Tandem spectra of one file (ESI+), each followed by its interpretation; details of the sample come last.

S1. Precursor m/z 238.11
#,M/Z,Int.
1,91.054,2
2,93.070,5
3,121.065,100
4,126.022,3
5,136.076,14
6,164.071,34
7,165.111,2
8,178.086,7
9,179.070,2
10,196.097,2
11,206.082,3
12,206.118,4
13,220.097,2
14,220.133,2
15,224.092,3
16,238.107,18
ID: Unassigned. It comes off at 4.0 min.

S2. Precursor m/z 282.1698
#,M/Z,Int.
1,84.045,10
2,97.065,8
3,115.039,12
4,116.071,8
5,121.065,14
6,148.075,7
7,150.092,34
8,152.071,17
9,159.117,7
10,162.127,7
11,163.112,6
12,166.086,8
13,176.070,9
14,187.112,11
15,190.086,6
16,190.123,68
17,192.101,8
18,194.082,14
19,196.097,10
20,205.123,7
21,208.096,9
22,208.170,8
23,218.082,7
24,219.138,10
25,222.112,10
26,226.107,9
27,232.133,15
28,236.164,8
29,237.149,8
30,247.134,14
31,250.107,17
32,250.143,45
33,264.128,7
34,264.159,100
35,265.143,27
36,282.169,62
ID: Small ions: 163.112 C11H15O+, 162.127 C11H16N+, 159.117 C12H15+, 152.071 C8H10NO2+, 150.092 C9H12NO+, 121.065 C8H9O+, 116.071 C5H10NO2+, 115.039 C5H7O3+, 97.065 C6H9O+, 84.045 C4H6NO+. It comes off at 6.0 min.

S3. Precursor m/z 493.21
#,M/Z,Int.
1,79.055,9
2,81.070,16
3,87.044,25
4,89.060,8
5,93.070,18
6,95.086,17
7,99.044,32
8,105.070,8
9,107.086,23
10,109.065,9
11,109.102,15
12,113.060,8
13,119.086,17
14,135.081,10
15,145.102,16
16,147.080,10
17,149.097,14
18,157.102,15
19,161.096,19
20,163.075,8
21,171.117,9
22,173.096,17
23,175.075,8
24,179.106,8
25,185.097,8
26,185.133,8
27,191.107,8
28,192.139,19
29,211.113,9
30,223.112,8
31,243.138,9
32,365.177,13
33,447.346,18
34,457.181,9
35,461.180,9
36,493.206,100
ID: Small ions: 171.117 C13H15+, 149.097 C10H13O+, 147.080 C10H11O+, 145.102 C11H13+, 135.081 C9H11O+, 119.086 C9H11+, 113.060 C6H9O2+, 109.102 C8H13+, 109.065 C7H9O+, 107.086 C8H11+, 105.070 C8H9+, 99.044 C5H7O2+, 95.086 C7H11+, 93.070 C7H9+, 89.060 C4H9O2+, 87.044 C4H7O2+, 81.070 C6H9+, 79.055 C6H7+. Commonly read as 89.060 (polyethylene glycol unit), though other structures fit. It comes off at 7.8 min.

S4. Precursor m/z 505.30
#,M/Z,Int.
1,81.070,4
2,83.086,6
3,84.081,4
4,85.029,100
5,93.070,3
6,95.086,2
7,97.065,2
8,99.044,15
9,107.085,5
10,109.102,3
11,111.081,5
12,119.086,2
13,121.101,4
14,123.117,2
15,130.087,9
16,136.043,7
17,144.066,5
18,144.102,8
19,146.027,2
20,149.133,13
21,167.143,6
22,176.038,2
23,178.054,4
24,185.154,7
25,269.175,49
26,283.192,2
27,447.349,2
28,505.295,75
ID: Small ions: 167.143 C11H19O+, 149.133 C11H17+, 144.102 C7H14NO2+, 144.066 C6H10NO3+, 130.087 C6H12NO2+, 107.085 C8H11+, 99.044 C5H7O2+, 85.029 C4H5O2+, 83.086 C6H11+. It comes off at 7.8 min.

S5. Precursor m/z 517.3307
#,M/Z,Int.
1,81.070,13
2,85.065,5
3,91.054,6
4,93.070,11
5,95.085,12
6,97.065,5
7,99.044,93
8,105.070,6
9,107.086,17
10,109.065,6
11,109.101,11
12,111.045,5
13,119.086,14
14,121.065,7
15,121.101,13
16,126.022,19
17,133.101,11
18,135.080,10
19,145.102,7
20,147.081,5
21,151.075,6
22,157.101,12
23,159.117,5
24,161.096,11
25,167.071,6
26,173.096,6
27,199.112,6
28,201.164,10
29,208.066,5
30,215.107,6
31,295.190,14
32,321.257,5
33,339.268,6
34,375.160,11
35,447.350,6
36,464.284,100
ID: Small ions: 167.071 C9H11O3+, 159.117 C12H15+, 157.101 C12H13+, 145.102 C11H13+, 135.080 C9H11O+, 133.101 C10H13+, 121.101 C9H13+, 121.065 C8H9O+, 119.086 C9H11+, 109.101 C8H13+, 109.065 C7H9O+, 107.086 C8H11+, 105.070 C8H9+, 99.044 C5H7O2+, 95.085 C7H11+, 93.070 C7H9+, 91.054 C7H7+, 85.065 C5H9O+, 81.070 C6H9+. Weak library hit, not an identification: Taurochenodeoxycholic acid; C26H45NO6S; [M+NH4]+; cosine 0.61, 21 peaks. It comes off at 7.8 min.

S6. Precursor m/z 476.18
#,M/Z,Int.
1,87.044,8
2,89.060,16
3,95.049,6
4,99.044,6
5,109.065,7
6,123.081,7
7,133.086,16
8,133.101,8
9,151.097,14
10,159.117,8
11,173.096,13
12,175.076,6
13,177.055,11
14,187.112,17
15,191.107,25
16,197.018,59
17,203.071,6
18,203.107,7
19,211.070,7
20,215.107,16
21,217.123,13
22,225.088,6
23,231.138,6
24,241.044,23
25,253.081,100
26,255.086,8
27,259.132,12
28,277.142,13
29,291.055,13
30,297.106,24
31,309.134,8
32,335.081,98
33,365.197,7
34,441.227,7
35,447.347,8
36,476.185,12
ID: Small ions: 159.117 C12H15+, 151.097 C6H15O4+, 133.101 C10H13+, 133.086 C6H13O3+, 123.081 C8H11O+, 109.065 C7H9O+, 99.044 C5H7O2+, 95.049 C6H7O+, 89.060 C4H9O2+, 87.044 C4H7O2+. Commonly read as 133.086 (polyethylene glycol unit), 89.060 (polyethylene glycol unit), though other structures fit. It comes off at 8.6 min.

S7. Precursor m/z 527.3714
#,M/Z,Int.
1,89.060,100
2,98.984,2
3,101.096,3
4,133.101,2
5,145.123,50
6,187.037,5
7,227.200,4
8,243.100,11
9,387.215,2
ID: Small ions: 145.123 C8H17O2+, 89.060 C4H9O2+. Commonly read as 89.060 (polyethylene glycol unit), though other structures fit. It comes off at 11.3 min.

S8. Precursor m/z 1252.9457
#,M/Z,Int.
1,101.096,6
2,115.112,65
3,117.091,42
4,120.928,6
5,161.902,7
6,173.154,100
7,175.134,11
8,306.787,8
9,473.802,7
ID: Small ions: 173.154 C10H21O2+, 117.091 C6H13O2+, 115.112 C7H15O+, 101.096 C6H13O+. It comes off at 11.4 min.

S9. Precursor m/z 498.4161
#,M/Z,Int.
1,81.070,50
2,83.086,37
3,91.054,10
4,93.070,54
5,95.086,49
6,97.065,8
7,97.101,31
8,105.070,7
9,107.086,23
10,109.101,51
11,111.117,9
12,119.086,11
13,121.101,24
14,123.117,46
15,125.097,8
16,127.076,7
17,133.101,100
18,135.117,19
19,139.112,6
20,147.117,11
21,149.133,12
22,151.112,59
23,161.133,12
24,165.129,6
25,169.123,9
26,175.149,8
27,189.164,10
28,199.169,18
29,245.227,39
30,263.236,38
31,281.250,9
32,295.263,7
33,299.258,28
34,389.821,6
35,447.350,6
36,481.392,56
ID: Small ions: 169.123 C10H17O2+, 161.133 C12H17+, 151.112 C10H15O+, 149.133 C11H17+, 147.117 C11H15+, 139.112 C9H15O+, 135.117 C10H15+, 133.101 C10H13+, 127.076 C7H11O2+, 125.097 C8H13O+, 123.117 C9H15+, 121.101 C9H13+, 119.086 C9H11+, 111.117 C8H15+, 109.101 C8H13+, 107.086 C8H11+, 105.070 C8H9+, 97.101 C7H13+, 97.065 C6H9O+, 95.086 C7H11+, 93.070 C7H9+, 91.054 C7H7+, 83.086 C6H11+, 81.070 C6H9+. It comes off at 12.0 min.

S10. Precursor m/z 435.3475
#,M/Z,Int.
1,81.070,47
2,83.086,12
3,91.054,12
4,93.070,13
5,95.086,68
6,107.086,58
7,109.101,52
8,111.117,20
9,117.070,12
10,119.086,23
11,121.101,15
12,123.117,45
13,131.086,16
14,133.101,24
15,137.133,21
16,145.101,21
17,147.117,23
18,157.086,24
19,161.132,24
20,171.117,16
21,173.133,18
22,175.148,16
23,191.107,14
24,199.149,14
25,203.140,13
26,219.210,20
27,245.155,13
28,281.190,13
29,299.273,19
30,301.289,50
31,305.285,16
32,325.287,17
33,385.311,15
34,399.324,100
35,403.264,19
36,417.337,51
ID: Small ions: 171.117 C13H15+, 161.132 C12H17+, 157.086 C8H13O3+, 147.117 C11H15+, 145.101 C11H13+, 137.133 C10H17+, 133.101 C10H13+, 131.086 C10H11+, 123.117 C9H15+, 121.101 C9H13+, 119.086 C9H11+, 117.070 C9H9+, 111.117 C8H15+, 109.101 C8H13+, 107.086 C8H11+, 95.086 C7H11+, 93.070 C7H9+, 91.054 C7H7+, 83.086 C6H11+, 81.070 C6H9+. It comes off at 12.1 min.

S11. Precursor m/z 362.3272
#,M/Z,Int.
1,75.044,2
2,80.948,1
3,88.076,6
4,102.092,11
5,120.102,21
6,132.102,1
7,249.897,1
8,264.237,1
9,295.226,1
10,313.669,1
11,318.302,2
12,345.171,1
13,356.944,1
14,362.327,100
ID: Small ions: 132.102 C6H14NO2+, 120.102 C5H14NO2+, 102.092 C5H12NO+, 88.076 C4H10NO+, 75.044 C3H7O2+. It comes off at 14.2 min.

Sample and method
Source given for the study: environmental samples
MS platform: Q Exactive
This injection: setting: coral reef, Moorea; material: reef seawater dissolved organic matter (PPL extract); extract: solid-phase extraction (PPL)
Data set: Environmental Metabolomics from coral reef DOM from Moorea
